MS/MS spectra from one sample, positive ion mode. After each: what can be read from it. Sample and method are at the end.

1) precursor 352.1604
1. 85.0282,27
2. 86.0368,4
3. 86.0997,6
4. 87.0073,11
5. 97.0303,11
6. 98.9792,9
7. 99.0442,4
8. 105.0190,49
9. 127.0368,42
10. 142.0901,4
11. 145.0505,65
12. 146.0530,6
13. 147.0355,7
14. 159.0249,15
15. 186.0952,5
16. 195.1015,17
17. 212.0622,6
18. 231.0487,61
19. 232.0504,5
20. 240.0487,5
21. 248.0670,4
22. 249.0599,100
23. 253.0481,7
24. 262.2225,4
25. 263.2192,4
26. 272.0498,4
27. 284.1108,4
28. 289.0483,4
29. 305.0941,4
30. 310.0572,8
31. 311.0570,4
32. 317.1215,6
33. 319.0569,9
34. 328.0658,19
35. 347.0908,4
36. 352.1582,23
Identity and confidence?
Ion formula probably C14H26NO9+. This ion alone may not settle the call. Confidence 0.54. RT = 127 s.
Fragment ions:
m/z 85.0282 C4H5O2+
m/z 87.0073 C3H3O3+
m/z 99.0442 C5H7O2+
m/z 105.0190 C3H5O4+
m/z 145.0505 C6H9O4+
m/z 195.1015 C11H15O3+
m/z 249.0599 C9H13O8+
m/z 352.1582 C14H26NO9+ (precursor)

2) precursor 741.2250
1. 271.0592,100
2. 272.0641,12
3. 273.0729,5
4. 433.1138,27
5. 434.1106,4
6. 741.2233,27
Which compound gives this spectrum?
Ion formula C33H41O19+; adduct and structure open. RT = 133 s

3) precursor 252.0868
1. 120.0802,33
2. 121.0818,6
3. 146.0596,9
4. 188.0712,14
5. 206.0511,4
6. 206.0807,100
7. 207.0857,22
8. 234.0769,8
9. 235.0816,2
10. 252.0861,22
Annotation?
Likely n-carboxyacetyl-d-phenylalanine, O=C(O)CC(=O)NC(Cc1ccccc1)C(=O)O (C12H13NO5, [M+H]+). Likely class: Carboxylic acids and derivatives. Confidence 0.72. RT = 126 s.
Fragment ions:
m/z 120.0802 C8H10N+ phenylalanine immonium
m/z 146.0596 C9H8NO+
m/z 188.0712 C11H10NO2+ loss of CH2O2 + H2O
m/z 206.0807 C11H12NO3+ loss of CH2O2
m/z 234.0769 C12H12NO4+ loss of H2O
m/z 252.0861 C12H14NO5+ (precursor)
Candidates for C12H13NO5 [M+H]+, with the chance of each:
n-carboxyacetyl-d-phenylalanine, O=C(O)CC(=O)NC(Cc1ccccc1)C(=O)O, p=72%
none of these, p=28%

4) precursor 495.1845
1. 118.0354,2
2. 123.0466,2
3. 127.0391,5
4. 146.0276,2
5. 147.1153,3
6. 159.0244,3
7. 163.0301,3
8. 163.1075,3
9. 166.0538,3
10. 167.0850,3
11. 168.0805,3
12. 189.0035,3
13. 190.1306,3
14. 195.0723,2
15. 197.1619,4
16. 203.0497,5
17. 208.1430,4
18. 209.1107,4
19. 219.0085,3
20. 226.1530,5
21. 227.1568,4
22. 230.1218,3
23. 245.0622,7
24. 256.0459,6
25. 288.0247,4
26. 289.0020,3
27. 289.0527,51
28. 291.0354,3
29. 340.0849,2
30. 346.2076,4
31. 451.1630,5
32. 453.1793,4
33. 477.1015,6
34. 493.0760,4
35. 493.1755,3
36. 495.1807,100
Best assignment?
Fragments with one fitting formula: 163.1075 C6H15N2O3+, 127.0391 C6H7O3+. No confident formula. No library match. RT = 138 s

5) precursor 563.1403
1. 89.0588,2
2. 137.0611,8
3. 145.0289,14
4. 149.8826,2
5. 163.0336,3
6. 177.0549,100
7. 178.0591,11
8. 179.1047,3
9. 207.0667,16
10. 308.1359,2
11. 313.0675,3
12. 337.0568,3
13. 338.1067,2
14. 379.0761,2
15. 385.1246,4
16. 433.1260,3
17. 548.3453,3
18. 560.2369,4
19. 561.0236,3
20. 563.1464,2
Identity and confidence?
C26H27O14+; most likely C26H26O14 as [M+H]+. No structure assigned. This scan alone may not settle the call. Confidence 0.83. RT = 151 s.
Fragment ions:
m/z 145.0289 C9H5O2+
m/z 177.0549 C10H9O3+
m/z 563.1464 C26H27O14+ (precursor)
Candidates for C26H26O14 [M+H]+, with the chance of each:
COc1cc(C=CC(=O)C(O)(C(=O)O)C(O)(C(=O)O)C(=O)C=Cc2cc(OC)c(O)c(OC)c2)cc(OC)c1O, p=8%
COc1cc(C=CC(=O)OC(C(=O)O)C(OC(=O)C=Cc2cc(OC)c(O)c(OC)c2)C(=O)O)cc(OC)c1O (in silico), p=7%
none of these, p=85%

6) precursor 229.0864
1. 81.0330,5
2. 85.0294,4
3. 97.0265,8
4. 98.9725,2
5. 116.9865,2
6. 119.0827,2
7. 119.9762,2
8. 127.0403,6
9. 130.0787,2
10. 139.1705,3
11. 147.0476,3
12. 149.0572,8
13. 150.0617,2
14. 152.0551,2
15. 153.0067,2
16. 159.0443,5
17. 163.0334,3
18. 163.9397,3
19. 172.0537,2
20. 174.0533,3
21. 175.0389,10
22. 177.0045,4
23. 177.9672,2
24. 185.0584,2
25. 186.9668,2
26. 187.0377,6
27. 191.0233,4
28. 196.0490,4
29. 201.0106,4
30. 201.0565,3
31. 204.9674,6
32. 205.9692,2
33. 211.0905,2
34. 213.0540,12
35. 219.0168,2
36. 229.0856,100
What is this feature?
Ion formula probably C14H13O3+. RT = 128 s

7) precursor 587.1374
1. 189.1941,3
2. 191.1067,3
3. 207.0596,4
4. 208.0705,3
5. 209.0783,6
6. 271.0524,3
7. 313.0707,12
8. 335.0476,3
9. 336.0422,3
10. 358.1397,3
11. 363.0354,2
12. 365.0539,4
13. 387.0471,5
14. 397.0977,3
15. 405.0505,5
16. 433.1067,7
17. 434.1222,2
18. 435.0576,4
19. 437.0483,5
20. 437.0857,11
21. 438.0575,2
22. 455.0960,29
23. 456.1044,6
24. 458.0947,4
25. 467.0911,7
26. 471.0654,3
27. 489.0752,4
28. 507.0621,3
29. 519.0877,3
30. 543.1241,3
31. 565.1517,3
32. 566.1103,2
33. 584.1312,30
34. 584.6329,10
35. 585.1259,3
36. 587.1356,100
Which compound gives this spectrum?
Ion formula C26H28NaO14+; adduct and structure open. RT = 144 s

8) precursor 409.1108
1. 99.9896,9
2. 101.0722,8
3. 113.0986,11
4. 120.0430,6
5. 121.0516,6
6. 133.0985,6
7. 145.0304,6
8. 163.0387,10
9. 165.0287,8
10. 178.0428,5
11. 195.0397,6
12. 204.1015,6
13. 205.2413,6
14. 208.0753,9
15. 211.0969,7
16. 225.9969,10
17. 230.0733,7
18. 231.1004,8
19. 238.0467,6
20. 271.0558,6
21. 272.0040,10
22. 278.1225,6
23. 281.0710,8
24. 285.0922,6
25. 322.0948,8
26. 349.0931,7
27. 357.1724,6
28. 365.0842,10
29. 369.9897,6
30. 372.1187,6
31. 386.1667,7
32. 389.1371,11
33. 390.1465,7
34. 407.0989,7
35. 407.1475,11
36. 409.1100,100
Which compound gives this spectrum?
Ion formula probably C17H22NaO10+. This scan alone may not settle the call. RT = 126 s

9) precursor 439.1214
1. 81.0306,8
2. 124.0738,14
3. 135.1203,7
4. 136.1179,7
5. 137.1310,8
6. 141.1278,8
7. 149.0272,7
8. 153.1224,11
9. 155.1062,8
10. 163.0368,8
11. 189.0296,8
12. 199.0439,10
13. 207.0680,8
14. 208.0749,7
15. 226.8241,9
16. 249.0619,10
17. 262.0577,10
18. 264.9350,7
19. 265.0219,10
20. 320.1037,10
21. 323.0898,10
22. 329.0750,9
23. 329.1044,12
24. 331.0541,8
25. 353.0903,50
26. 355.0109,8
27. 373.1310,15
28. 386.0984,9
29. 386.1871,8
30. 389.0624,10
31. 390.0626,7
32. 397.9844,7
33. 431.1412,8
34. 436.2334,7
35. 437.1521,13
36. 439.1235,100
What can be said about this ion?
Ion formula C18H24NaO11+; adduct and structure open. This scan alone may not settle the call. RT = 146 s

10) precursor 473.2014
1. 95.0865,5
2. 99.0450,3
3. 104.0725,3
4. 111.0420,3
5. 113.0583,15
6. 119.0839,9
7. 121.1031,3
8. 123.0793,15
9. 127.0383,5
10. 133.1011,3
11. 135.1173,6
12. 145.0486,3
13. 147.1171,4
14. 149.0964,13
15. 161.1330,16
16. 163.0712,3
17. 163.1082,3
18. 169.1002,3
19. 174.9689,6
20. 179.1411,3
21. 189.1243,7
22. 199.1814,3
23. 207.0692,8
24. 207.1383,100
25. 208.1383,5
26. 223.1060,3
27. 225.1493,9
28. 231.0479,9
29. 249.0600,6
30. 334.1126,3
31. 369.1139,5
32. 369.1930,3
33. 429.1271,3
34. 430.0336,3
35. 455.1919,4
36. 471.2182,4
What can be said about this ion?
C22H33O11+; most likely C22H32O11 as [M+H]+. No structure assigned. Confidence 0.72. RT = 142 s.
Fragment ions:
m/z 95.0865 C7H11+
m/z 127.0383 C6H7O3+
m/z 135.1173 C10H15+
m/z 147.1171 C11H15+
m/z 149.0964 C10H13O+
m/z 161.1330 C12H17+
m/z 207.1383 C13H19O2+
m/z 225.1493 C13H21O3+
m/z 249.0600 C9H13O8+

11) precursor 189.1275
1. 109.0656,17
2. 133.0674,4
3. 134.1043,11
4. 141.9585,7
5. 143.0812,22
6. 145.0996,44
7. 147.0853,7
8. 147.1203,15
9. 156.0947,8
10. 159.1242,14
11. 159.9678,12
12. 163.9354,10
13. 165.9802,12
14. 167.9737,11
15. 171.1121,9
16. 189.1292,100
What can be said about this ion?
No confident formula. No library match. RT = 137 s

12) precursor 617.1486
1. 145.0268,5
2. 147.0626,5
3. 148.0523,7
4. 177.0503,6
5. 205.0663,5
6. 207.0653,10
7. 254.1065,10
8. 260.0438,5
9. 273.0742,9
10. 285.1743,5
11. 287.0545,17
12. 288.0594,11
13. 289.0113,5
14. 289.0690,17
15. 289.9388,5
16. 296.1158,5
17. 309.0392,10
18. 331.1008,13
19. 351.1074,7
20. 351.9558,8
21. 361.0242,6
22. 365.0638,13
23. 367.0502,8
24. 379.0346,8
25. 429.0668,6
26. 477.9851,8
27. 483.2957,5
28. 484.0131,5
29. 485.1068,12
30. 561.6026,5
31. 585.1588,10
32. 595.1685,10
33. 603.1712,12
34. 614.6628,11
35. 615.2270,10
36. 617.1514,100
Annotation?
[M+Na]+ of C27H30O15; probably Veronicastroside, CC1OC(OC2C(Oc3cc(O)c4c(=O)cc(-c5ccc(O)c(O)c5)oc4c3)OC(CO)C(O)C2O)C(O)C(O)C1O or a near isomer. Confidence 0.81. RT = 150 s.
Fragment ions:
m/z 145.0268 C7H6NaO2+
m/z 148.0523 C9H8O2+•
m/z 207.0653 C11H11O4+
m/z 260.0438 C15H9NaO3+•
m/z 273.0742 C13H14NaO5+
m/z 287.0545 C15H11O6+
m/z 289.0690 C13H14NaO6+
m/z 289.9388 C4H2O15+•
m/z 309.0392 C17H9O6+
m/z 331.1008 C12H20NaO9+
m/z 351.1074 C17H19O8+
m/z 361.0242 C9H13O15+
m/z 365.0638 C18H14NaO7+
m/z 367.0502 C12H15O13+
m/z 429.0668 C17H17O13+
m/z 485.1068 C22H22NaO11+
m/z 617.1514 C27H30NaO15+ (precursor)
Candidates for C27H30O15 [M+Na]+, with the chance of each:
Veronicastroside, CC1OC(OC2C(Oc3cc(O)c4c(=O)cc(-c5ccc(O)c(O)c5)oc4c3)OC(CO)C(O)C2O)C(O)C(O)C1O, p=21%
Luteolin 7-rutinoside, CC1OC(OCC2OC(Oc3cc(O)c4c(=O)cc(-c5ccc(O)c(O)c5)oc4c3)C(O)C(O)C2O)C(O)C(O)C1O, p=15%
Kaempferol-7-O-neohesperidoside, CC1OC(OC2C(Oc3cc(O)c4c(=O)c(O)c(-c5ccc(O)cc5)oc4c3)OC(CO)C(O)C2O)C(O)C(O)C1O, p=5%
CC1OC(Oc2cc(O)c3c(=O)c(-c4ccc(O)c(O)c4)coc3c2)(C2OC(CO)C(O)C(O)C2O)C(O)C(O)C1O, p=4%
CC1OC(OCC2OC(Oc3c(-c4ccc(O)c(O)c4)oc4cccc(O)c4c3=O)C(O)C(O)C2O)C(O)C(O)C1O, p=4%
none of these, p=51%

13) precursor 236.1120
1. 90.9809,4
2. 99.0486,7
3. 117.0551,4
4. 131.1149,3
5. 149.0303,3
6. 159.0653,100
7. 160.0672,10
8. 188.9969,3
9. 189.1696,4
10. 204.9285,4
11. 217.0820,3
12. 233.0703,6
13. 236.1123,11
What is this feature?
Tentatively triacetin, CC(=O)OCC(COC(C)=O)OC(C)=O (C9H14O6, [M+NH4]+). This scan alone may not settle the call. Confidence 0.56. RT = 151 s.
Fragment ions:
m/z 159.0653 C7H11O4+ loss of C2H7NO2
m/z 236.1123 C9H18NO6+ (precursor)
Candidates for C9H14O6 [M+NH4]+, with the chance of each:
triacetin, CC(=O)OCC(COC(C)=O)OC(C)=O, p=56%
none of these, p=44%

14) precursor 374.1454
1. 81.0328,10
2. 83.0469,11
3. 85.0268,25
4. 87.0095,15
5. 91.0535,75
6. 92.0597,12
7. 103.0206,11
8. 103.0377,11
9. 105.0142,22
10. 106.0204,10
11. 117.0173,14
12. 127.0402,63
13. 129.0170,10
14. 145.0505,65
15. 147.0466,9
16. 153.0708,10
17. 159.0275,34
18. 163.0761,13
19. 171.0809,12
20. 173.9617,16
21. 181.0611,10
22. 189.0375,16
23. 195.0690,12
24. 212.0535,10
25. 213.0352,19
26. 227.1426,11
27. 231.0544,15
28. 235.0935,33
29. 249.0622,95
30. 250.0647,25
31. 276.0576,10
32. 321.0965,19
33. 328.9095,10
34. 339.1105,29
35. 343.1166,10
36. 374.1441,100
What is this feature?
Ion formula probably C16H24NO9+. This scan alone may not settle the call. RT = 136 s

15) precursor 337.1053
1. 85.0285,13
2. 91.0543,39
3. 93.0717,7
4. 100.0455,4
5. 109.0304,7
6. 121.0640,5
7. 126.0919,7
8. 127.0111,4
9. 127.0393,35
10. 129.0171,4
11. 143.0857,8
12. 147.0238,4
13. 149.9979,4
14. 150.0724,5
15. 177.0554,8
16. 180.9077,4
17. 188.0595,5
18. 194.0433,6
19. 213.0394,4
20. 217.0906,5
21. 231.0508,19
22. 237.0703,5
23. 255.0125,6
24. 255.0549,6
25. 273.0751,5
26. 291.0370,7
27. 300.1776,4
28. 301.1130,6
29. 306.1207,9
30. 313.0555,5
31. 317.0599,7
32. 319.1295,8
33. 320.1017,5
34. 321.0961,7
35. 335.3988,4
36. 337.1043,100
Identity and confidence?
Fragments with one fitting formula: 143.0857 C11H11+, 127.0393 C6H7O3+, 126.0919 C7H12NO+, 91.0543 C7H7+, 85.0285 C4H5O2+. No confident formula. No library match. RT = 136 s

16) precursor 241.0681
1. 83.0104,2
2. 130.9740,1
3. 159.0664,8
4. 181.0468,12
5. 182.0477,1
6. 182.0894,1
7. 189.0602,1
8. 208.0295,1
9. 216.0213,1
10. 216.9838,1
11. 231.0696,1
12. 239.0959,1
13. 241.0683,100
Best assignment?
Tentatively triacetin, CC(=O)OCC(COC(C)=O)OC(C)=O (C9H14O6, [M+Na]+). This scan alone may not settle the call. Confidence 0.53. RT = 151 s.
Fragment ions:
m/z 83.0104 C2H4NaO2+
m/z 181.0468 C7H10NaO4+ loss of C2H4O2
m/z 241.0683 C9H14NaO6+ (precursor)
Candidates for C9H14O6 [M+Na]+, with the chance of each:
triacetin, CC(=O)OCC(COC(C)=O)OC(C)=O, p=53%
dimethyl 3-acetyloxypentanedioate, COC(=O)CC(CC(=O)OC)OC(C)=O, p=7%
none of these, p=40%

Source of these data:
Sample origin: Citrus sinensis
MS platform: maXis 4G
Preparation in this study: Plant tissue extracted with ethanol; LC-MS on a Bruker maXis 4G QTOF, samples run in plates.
Sample: genotype: rootstock: 897 (Cleo x Flying Dragon Trifoliate); strain: Ruby Red; health: Sick; hlb disease rating: 4; material: Leaf
Dataset: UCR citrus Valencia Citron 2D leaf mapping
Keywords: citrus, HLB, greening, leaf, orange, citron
